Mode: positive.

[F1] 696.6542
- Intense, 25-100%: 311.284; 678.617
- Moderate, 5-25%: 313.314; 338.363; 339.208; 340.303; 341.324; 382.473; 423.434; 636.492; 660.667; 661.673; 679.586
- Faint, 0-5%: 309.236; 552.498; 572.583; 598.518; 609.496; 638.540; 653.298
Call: Ion formula probably C43H86NO5+. Retention time: 1559 s.

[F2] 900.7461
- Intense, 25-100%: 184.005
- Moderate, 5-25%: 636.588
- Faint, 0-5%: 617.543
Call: The ion is C52H103NO8P+. A better scan would help confirm this. Some main peaks are unassigned, so the spectrum may be mixed. Retention time: 1562 s.

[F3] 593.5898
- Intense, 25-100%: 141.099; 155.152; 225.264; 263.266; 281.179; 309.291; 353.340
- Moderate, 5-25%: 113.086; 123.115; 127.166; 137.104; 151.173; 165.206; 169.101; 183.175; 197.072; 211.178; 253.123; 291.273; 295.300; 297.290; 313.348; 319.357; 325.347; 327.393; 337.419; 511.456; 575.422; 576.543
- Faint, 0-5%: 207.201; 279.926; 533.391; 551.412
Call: Ion formula probably C39H77O3+. This ion alone may not settle the call. Some main peaks are unassigned, so the spectrum may be mixed. Retention time: 1563 s.

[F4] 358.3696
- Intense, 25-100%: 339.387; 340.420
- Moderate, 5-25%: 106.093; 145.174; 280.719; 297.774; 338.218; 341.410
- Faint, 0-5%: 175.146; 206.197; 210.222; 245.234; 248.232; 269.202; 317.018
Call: Ion formula probably C22H48NO2+. Retention time: 1565 s.

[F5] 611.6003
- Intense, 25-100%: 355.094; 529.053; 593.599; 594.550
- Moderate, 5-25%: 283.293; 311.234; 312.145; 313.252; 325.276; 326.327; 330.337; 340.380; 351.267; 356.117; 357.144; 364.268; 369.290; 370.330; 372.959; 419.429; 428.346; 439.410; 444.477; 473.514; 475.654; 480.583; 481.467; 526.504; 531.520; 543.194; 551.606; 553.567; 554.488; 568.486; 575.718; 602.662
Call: The ion is C39H79O4+. A better scan would help confirm this. Retention time: 1565 s.

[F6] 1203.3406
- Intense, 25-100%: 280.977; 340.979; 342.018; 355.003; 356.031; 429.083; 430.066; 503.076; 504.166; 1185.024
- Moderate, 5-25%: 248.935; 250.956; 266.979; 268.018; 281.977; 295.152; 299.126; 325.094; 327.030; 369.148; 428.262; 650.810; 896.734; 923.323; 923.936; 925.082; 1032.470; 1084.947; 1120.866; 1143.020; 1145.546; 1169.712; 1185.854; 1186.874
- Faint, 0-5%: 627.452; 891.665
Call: Likely siloxane background ion. A better scan would help confirm this. Confidence 0.93. Retention time: 1566 s.

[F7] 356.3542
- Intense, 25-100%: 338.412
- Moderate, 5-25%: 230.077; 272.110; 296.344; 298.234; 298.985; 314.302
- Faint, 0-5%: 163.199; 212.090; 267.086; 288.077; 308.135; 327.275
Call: Ion formula probably C22H46NO2+. Some main peaks are unassigned, so the spectrum may be mixed. Retention time: 1569 s.

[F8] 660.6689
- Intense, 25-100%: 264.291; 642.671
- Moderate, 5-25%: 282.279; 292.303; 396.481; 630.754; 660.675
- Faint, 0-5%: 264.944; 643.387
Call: The ion is C44H86NO2+. A better scan would help confirm this. Some main peaks are unassigned, so the spectrum may be mixed. Retention time: 1575 s.

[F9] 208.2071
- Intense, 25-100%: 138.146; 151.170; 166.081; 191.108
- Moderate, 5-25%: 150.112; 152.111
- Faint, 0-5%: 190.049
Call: Ion formula probably C14H26N+. Some main peaks are unassigned, so the spectrum may be mixed. Retention time: 1576 s.

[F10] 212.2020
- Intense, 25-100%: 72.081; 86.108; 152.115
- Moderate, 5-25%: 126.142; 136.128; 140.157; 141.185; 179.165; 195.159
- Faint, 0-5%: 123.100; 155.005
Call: Ion formula probably C13H26NO+. Retention time: 1577 s.

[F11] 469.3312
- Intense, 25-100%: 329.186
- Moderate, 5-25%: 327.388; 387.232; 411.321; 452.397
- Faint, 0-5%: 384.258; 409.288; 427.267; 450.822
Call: Ion formula probably C28H46NaO4+. A better scan would help confirm this. Some main peaks are unassigned, so the spectrum may be mixed. Retention time: 1577 s.

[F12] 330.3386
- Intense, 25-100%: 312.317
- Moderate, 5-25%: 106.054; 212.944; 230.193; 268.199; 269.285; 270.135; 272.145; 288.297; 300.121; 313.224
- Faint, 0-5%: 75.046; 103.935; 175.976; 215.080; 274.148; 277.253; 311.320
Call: Ion formula probably C20H44NO2+. Some main peaks are unassigned, so the spectrum may be mixed. Retention time: 1581 s.

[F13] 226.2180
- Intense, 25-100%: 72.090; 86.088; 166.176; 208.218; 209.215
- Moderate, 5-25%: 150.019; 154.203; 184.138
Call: Ion formula probably C14H28NO+. A better scan would help confirm this. Some main peaks are unassigned, so the spectrum may be mixed. Retention time: 1587 s.

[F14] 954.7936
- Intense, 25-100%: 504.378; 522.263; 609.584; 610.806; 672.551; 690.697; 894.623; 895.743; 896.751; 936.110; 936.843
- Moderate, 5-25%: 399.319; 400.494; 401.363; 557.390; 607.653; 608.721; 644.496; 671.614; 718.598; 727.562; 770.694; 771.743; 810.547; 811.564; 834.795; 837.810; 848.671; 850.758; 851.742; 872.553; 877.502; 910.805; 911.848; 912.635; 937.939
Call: Ion formula probably C56H109NO8P+. This ion alone may not settle the call. Retention time: 1591 s.

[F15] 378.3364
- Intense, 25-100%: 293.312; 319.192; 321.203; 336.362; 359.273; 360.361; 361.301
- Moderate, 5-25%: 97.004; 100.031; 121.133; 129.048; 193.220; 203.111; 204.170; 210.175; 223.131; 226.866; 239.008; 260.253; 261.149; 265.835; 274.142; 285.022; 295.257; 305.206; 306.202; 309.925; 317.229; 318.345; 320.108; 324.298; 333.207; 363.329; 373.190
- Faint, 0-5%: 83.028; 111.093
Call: The ion is C22H45NNaO2+. This ion alone may not settle the call. Some main peaks are unassigned, so the spectrum may be mixed. Retention time: 1594 s.

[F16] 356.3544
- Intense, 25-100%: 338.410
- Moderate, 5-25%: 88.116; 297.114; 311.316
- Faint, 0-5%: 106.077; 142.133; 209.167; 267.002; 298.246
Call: Ion formula probably C22H46NO2+. Some main peaks are unassigned, so the spectrum may be mixed. Retention time: 1598 s.

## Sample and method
Organism or sample type: Homo sapiens
MS platform: LTQ Orbitrap Velos
Sample: strain: HEK293T; treatment: GFP plasmid; material: cells; time: 48 h
Title: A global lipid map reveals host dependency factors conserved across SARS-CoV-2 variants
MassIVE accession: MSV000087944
